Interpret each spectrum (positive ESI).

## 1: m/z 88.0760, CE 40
55.0548:7 56.0498:2[C3H6N+ (loss of CH4O)] 60.0447:5[C2H6NO+ (loss of C2H4)] 70.0657:12[C4H8N+ (loss of H2O)] 72.0449:30[C3H6NO+ (loss of CH4)] 72.9981:4 88.0761:100[C4H10NO+ precursor]
Likely formula C4H9NO ([M+H]+, ion C4H10NO+). The spectrum may be mixed. Eluted at 360 s.
Possible structures for C4H9NO [M+H]+ (probability): Dimethylacetamide, CC(=O)N(C)C, p=0.34; Butyramide, CCCC(N)=O, p=0.14; Isobutyramide, CC(C)C(N)=O, p=0.11; 3-aminobut-3-en-1-ol, C=C(N)CCO, p=0.04; 3-iminobutan-1-ol, CC(=N)CCO, p=0.04; other, p=0.33

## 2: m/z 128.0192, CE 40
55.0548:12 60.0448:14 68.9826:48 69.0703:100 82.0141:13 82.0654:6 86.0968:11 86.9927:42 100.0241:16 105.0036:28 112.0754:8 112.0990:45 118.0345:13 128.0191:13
Probably not a sample metabolite as such: magnesium adduct ion, MgC3H6NO3+. Eluted at 360 s.

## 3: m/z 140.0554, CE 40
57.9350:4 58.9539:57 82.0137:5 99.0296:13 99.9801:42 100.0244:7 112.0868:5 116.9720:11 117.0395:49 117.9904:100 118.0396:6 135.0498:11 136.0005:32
Probably not a sample metabolite as such: magnesium adduct ion, MgC5H10NO2+. Eluted at 360 s.

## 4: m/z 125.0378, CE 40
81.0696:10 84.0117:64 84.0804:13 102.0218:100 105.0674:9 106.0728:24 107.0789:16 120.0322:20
Probably not a sample metabolite as such: calcium adduct ion, CaC4H9N2+. Eluted at 360 s.

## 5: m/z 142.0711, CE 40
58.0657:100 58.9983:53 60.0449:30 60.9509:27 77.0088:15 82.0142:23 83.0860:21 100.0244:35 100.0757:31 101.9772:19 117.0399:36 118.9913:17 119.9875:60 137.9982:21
Mass differences fit C3H6 to 100.0244. No formula scored well. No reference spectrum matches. Eluted at 360 s.

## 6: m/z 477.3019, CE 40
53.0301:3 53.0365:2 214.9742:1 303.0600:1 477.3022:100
The ion is C22H46NaO9+. Another ion of the same compound would help confirm this. Eluted at 360 s.

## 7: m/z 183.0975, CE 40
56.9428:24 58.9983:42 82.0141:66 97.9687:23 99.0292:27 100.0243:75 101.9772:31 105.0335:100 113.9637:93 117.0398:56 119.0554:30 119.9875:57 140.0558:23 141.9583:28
No formula scored well. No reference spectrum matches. Eluted at 360 s.

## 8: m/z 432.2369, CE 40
69.0339:10[C4H5O+] 83.0495:3 91.0547:3 93.0699:9[C7H9+] 105.0699:100[C8H9+] 106.0732:6 111.0442:3 119.0857:9[C9H11+] 121.0645:28[C8H9O+] 267.1220:7[C14H19O5+] 387.1817:9[C22H27O6+ (loss of C2H7N)]
Best ion formula, uncertain: C24H34NO6+. Eluted at 361 s.

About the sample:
Organism or sample type: Homo sapiens
MS platform: Thermo Orbitrap Exploris 120
Run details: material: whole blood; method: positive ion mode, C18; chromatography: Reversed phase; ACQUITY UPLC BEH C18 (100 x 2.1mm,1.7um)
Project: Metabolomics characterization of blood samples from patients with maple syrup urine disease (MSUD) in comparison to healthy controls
